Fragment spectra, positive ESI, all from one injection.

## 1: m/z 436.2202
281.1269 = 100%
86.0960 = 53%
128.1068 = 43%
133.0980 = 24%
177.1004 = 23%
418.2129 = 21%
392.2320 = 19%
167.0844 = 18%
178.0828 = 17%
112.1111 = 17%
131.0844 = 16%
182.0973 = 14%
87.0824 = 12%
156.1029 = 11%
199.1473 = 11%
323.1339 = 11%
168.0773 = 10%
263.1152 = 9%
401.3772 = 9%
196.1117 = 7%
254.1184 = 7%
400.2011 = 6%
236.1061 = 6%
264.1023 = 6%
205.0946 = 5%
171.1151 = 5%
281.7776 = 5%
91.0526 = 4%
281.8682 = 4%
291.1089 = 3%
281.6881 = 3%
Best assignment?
Small ions: 128.1068 C7H14NO+, 86.0960 C5H12N+. Possible markers: 86.0960 (leucine or isoleucine immonium). RT 9.1 min.

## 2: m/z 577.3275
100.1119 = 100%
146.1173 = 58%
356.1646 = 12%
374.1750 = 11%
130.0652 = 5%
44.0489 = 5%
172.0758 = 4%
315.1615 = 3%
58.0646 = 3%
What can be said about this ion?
Tentatively 14-(N,N-dimethyl-valyloxy)paspalinine, CC(C)C(C(=O)OC1CC2Cc3c([nH]c4ccccc34)C2(C)C2(C)CCC34OC(C(=O)C=C3C12O)C(C)(C)O4)N(C)C (C34H44N2O6, [M+H]+). Estimated probability 0.54. RT 9.4 min.
Possible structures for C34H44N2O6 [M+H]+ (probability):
  14-(N,N-dimethyl-valyloxy)paspalinine, CC(C)C(C(=O)OC1CC2Cc3c([nH]c4ccccc34)C2(C)C2(C)CCC34OC(C(=O)C=C3C12O)C(C)(C)O4)N(C)C (54%)
  other (46%)
Fragment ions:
  m/z 44.0489 C2H6N+
  m/z 100.1119 C6H14N+
  m/z 130.0652 C9H8N+
  m/z 146.1173 C7H16NO2+
  m/z 172.0758 C11H10NO+
  m/z 356.1646 C24H22NO2+
  m/z 374.1750 C24H24NO3+

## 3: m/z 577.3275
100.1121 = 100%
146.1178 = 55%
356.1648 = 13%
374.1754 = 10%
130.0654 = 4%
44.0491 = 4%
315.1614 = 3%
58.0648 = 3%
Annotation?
Tentatively 14-(N,N-dimethyl-valyloxy)paspalinine, CC(C)C(C(=O)OC1CC2Cc3c([nH]c4ccccc34)C2(C)C2(C)CCC34OC(C(=O)C=C3C12O)C(C)(C)O4)N(C)C (C34H44N2O6, [M+H]+). Estimated probability 0.54. RT 9.3 min.
Possible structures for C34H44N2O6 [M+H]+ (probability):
  14-(N,N-dimethyl-valyloxy)paspalinine, CC(C)C(C(=O)OC1CC2Cc3c([nH]c4ccccc34)C2(C)C2(C)CCC34OC(C(=O)C=C3C12O)C(C)(C)O4)N(C)C (54%)
  other (46%)
Fragment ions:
  m/z 44.0491 C2H6N+
  m/z 100.1121 C6H14N+
  m/z 130.0654 C9H8N+
  m/z 146.1178 C7H16NO2+
  m/z 356.1648 C24H22NO2+
  m/z 374.1754 C24H24NO3+

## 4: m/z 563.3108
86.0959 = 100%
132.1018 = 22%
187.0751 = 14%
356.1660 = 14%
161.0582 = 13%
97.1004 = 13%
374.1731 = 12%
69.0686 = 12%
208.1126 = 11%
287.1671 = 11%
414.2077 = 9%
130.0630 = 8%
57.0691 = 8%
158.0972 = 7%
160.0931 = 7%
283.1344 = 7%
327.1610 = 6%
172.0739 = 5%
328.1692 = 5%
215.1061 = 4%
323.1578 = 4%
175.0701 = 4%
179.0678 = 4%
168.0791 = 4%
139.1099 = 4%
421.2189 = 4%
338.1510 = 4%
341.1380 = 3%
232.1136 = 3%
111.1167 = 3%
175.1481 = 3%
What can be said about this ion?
Likely formula C33H42N2O6 ([M+H]+, ion C33H43N2O6+). A better scan would help confirm this. Estimated probability 0.91. RT 9.2 min.
Fragment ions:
  m/z 57.0691 C4H9+
  m/z 86.0959 C5H12N+
  m/z 97.1004 C7H13+
  m/z 132.1018 C6H14NO2+
  m/z 187.0751 C12H11O2+
  m/z 215.1061 C14H15O2+
  m/z 287.1671 C21H21N+•
  m/z 328.1692 C23H22NO+
  m/z 374.1731 C24H24NO3+ (loss of C9H19NO3)

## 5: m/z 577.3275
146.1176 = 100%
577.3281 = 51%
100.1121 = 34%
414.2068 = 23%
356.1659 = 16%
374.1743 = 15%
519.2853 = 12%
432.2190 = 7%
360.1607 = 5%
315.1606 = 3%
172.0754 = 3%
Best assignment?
Likely formula C34H44N2O6 ([M+H]+, ion C34H45N2O6+). Likely class: Naphthopyrans. Estimated probability 0.90. RT 9.3 min.
Possible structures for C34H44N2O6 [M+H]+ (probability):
  14-(N,N-dimethyl-valyloxy)paspalinine, CC(C)C(C(=O)OC1CC2Cc3c([nH]c4ccccc34)C2(C)C2(C)CCC34OC(C(=O)C=C3C12O)C(C)(C)O4)N(C)C (49%)
  CNC(CC(C)C)C(=O)OC1CC2Cc3c([nH]c4ccccc34)C2(C)C2(C)CCC34OC(C(=O)C=C3C12O)C(C)(C)O4 (in silico) (4%)
  other (47%)
Fragment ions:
  m/z 100.1121 C6H14N+
  m/z 146.1176 C7H16NO2+
  m/z 374.1743 C24H24NO3+
  m/z 414.2068 C27H28NO3+ (loss of C7H17NO3)
  m/z 519.2853 C31H39N2O5+ (loss of C3H6O)
  m/z 577.3281 precursor

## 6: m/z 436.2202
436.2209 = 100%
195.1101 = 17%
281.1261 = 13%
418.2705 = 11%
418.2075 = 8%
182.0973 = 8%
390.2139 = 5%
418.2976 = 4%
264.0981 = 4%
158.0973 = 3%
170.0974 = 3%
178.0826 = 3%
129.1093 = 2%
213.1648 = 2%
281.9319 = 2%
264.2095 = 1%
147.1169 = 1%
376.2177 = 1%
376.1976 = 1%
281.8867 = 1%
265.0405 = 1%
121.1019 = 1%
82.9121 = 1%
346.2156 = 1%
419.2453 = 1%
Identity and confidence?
Neutral losses: CH2O2 to 390.2139. Small ions: 147.1169 C11H15+. RT 9.2 min.

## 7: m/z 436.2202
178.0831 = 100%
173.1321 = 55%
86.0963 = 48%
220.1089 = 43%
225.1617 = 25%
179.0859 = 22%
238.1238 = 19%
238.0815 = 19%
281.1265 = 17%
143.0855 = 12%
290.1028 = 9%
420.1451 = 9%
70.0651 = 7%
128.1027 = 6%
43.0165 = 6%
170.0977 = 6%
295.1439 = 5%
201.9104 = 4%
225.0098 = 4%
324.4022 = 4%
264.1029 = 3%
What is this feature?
Small ions: 173.1321 C13H17+, 143.0855 C11H11+, 86.0963 C5H12N+, 70.0651 C4H8N+. Possible markers: 86.0963 (leucine or isoleucine immonium). RT 9.1 min.

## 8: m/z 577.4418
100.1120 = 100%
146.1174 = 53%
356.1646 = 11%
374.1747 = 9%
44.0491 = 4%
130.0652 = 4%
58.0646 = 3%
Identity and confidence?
Small ions: 146.1174 C7H16NO2+, 100.1120 C6H14N+. RT 9.4 min.

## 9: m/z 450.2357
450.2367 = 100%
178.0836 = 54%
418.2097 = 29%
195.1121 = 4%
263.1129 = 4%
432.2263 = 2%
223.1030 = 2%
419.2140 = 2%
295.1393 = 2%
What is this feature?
Tentative composition C24H33N3NaO4+. Estimated probability 0.65. RT 9.4 min.
Fragment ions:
  m/z 178.0836 C8H13NNaO2+
  m/z 195.1121 C10H15N2O2+
  m/z 418.2097 C23H29N3NaO3+ (loss of CH4O)
  m/z 432.2263 C24H31N3NaO3+ (loss of H2O)
  m/z 450.2367 precursor

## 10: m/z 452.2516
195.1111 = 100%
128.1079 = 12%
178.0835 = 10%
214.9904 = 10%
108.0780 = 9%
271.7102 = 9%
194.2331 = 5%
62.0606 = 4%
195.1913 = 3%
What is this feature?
Tentative composition C24H35N3NaO4+. A better scan would help confirm this. RT 9.3 min.

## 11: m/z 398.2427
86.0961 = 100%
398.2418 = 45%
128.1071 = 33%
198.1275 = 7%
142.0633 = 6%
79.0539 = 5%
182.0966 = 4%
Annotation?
Likely formula C23H31N3O3 ([M+H]+, ion C23H32N3O3+). Estimated probability 0.77. RT 9.3 min.
Fragment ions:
  m/z 79.0539 C6H7+
  m/z 86.0961 C5H12N+
  m/z 128.1071 C7H14NO+
  m/z 198.1275 C14H16N+
  m/z 398.2418 precursor

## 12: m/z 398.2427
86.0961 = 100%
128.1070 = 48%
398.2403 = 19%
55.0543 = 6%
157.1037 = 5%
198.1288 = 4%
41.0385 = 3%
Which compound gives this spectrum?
Likely formula C23H31N3O3 ([M+H]+, ion C23H32N3O3+). Estimated probability 0.78. RT 9.3 min.
Fragment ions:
  m/z 55.0543 C4H7+
  m/z 86.0961 C5H12N+
  m/z 128.1070 C7H14NO+
  m/z 398.2403 precursor

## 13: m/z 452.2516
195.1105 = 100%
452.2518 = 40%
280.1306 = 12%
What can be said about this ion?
Tentative composition C24H35N3NaO4+. Estimated probability 0.76. RT 9.2 min.
Fragment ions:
  m/z 195.1105 C8H16N2NaO2+
  m/z 280.1306 C16H19NNaO2+ (loss of C8H16N2O2)
  m/z 452.2518 precursor

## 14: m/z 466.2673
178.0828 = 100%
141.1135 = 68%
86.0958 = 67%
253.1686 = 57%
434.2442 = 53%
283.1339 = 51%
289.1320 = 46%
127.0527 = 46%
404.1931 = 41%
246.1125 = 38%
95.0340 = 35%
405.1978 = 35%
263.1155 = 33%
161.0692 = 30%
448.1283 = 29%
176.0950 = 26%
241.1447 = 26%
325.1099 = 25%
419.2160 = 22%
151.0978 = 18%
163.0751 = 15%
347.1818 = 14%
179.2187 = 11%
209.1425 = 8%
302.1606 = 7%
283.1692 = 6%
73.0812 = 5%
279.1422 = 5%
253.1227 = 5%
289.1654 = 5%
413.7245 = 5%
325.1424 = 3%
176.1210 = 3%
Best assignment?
Small ions: 151.0978 C7H11N4+, 86.0958 C5H12N+. Possible markers: 86.0958 (leucine or isoleucine immonium). RT 9.4 min.

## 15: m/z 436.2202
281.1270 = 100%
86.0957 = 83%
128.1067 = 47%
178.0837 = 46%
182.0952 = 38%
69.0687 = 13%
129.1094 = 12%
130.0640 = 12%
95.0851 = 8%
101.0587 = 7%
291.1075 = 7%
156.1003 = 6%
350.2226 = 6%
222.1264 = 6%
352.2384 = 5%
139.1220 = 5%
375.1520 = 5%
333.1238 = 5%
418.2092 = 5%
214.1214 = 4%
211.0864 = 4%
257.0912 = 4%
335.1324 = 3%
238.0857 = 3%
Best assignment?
Small ions: 128.1067 C7H14NO+, 95.0851 C7H11+, 86.0957 C5H12N+. Possible markers: 86.0957 (leucine or isoleucine immonium). RT 9.2 min.

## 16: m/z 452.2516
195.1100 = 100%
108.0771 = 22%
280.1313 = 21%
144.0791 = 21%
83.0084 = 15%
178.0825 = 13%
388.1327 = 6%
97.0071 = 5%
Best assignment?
Tentative composition C24H35N3NaO4+. A better scan would help confirm this. Estimated probability 0.74. RT 9.3 min.
Fragment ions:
  m/z 195.1100 C8H16N2NaO2+

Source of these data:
Species: Aspergillus section Flavi
MS platform: Agilent Quadrupole Time-of-Flight LC/MS
Study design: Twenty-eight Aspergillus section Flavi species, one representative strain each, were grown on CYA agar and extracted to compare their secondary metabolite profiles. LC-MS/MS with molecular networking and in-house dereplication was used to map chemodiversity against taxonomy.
Preparation in this study: Three-point inoculation on CYA, 7 days at 25 C in the dark; plugs extracted with isopropanol:ethyl acetate (1:3) with 1% formic acid, sonicated, dried, redissolved in methanol; Agilent QTOF LC-MS/MS, positive ESI.
Material: agar culture plugs
Extract: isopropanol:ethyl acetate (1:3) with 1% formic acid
Medium: Czapek yeast agar (CYA)
Time: 7 days
Title: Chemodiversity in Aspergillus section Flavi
